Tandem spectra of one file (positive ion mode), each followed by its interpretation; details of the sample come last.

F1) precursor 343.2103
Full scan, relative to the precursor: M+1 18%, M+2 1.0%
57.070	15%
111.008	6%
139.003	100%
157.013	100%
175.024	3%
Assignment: Tentatively tributyl (Z)-prop-1-ene-1,2,3-tricarboxylate, CCCCOC(=O)C=C(CC(=O)OCCCC)C(=O)OCCCC or a related isomer (C18H30O6, [M+H]+). (p = 0.53). tR 22.8 min.
Peak assignments: 57.070 C4H9+; 111.008 C5H3O3+; 157.013 C6H5O5+

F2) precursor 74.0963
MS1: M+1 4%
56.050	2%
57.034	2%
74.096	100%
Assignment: Ion formula C4H12N+; adduct and structure open. tR 22.7 min.

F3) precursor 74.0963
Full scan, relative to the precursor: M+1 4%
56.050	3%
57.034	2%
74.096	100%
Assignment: Ion formula C4H12N+; adduct and structure open. tR 22.8 min.

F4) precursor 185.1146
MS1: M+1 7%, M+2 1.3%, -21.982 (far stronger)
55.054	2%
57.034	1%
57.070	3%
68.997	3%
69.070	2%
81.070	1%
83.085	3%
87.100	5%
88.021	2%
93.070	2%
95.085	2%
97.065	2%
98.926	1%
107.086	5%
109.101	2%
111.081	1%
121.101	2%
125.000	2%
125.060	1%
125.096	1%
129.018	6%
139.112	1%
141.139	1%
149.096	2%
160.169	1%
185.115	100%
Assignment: Tentative composition C8H18NaO3+. tR 22.9 min.

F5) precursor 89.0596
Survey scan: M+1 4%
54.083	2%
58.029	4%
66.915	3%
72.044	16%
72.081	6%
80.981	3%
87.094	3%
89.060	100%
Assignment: Tentative composition C4H9O2+. Possibly formed in the source. tR 23.1 min.

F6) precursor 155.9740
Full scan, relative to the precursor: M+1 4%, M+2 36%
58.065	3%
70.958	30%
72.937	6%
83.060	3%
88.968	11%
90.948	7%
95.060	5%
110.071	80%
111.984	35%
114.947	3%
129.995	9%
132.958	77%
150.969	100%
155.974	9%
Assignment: Reads as inorganic or metal-containing ion. (p = 0.80). tR 22.7 min.

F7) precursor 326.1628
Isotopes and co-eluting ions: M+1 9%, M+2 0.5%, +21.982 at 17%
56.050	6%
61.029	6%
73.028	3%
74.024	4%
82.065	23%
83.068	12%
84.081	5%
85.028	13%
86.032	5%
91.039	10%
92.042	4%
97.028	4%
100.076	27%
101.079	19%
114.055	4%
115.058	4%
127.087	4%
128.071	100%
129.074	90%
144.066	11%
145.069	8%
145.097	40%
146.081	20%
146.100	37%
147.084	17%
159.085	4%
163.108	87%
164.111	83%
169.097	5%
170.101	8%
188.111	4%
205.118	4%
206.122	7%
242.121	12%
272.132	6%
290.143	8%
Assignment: Tentatively 5-(beta-galactosyloxy)-lysine, NCC(CCC(N)C(=O)O)OC1OC(CO)C(O)C(O)C1O or a related isomer (C12H24N2O8, [M+H]+). The selected precursor is its M+1 isotope peak. (p = 0.66). tR 22.8 min.

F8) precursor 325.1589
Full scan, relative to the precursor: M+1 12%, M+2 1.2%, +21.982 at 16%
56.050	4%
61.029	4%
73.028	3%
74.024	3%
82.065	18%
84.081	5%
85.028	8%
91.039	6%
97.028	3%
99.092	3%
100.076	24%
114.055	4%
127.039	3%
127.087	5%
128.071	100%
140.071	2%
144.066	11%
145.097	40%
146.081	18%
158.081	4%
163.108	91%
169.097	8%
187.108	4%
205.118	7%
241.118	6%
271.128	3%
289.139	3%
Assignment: Likely 5-(beta-galactosyloxy)-lysine, NCC(CCC(N)C(=O)O)OC1OC(CO)C(O)C(O)C1O or a close isomer (C12H24N2O8, [M+H]+). Likely class: Fatty Acyls. (p = 0.72). tR 22.8 min.
Possible structures for C12H24N2O8 [M+H]+ (probability): 5-(beta-galactosyloxy)-lysine, NCC(CCC(N)C(=O)O)OC1OC(CO)C(O)C(O)C1O (0.72); Galactosylhydroxylysine, NCCCCC(C(=O)O)N(O)C1OC(CO)C(O)C(O)C1O (0.04); something else (0.24)
Peak assignments: 56.050 C3H6N+; 61.029 C2H5O2+; 82.065 C5H8N+; 84.081 C5H10N+; 85.028 C4H5O2+; 91.039 C3H7O3+; 100.076 C5H10NO+; 114.055 C5H8NO2+; 127.087 C6H11N2O+; 128.071 C6H10NO2+; 144.066 C6H10NO3+; 145.097 C6H13N2O2+; 146.081 C6H12NO3+; 163.108 C6H15N2O3+; 169.097 C8H13N2O2+; 205.118 C8H17N2O4+; 241.118 C11H17N2O4+ (CH8O4 lost)

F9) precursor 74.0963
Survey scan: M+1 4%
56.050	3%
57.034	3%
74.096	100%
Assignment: Ion formula C4H12N+; adduct and structure open. tR 23.2 min.

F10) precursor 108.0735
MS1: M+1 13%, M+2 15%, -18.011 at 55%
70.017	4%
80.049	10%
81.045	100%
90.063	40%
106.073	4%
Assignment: Tentative composition C4H11O3+. The selected precursor is its M+1 isotope peak. tR 23.2 min.

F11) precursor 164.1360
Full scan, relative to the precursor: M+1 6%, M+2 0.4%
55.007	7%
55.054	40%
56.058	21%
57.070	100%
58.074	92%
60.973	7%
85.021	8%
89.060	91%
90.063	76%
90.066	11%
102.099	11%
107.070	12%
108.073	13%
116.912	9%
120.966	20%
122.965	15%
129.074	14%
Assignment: Mass differences fit C4H8 to 108.073. tR 22.7 min.

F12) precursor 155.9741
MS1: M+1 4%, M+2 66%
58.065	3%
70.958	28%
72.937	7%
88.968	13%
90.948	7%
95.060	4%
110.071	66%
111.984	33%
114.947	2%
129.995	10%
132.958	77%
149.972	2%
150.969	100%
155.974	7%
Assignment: Reads as inorganic or metal-containing ion. (p = 0.80). tR 23.2 min.

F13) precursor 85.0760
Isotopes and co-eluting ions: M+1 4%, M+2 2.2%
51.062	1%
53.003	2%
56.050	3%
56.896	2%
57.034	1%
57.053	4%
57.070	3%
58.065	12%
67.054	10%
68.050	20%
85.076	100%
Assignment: Mass differences fit NH3 to 68.050, HCN to 58.065. By mass alone: 68.050 C4H6N+, 58.065 C3H8N+, 57.070 C4H9+, 56.050 C3H6N+. tR 22.9 min.

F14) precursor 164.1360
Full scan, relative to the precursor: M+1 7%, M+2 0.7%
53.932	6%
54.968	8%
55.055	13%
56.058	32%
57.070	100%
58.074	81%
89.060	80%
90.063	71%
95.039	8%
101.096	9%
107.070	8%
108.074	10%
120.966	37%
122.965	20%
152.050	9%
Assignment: Mass differences fit C4H8 to 108.074. tR 23.2 min.

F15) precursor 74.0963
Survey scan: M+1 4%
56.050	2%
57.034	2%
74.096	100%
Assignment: Ion formula C4H12N+; adduct and structure open. tR 23.0 min.

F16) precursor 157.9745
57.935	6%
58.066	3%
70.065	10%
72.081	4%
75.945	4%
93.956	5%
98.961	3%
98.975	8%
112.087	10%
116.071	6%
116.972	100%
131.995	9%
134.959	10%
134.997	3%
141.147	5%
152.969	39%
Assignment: Reads as inorganic or metal-containing ion. (p = 0.80) The spectrum may be mixed. tR 22.7 min.

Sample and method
Sample origin: Mus musculus
MS platform: Thermo Exactive Plus Orbitrap
Treatment: LPS
Time: 9 h
Material: bone marrow-derived macrophages
Genotype: wild type
Method: HILIC, positive mode
Sample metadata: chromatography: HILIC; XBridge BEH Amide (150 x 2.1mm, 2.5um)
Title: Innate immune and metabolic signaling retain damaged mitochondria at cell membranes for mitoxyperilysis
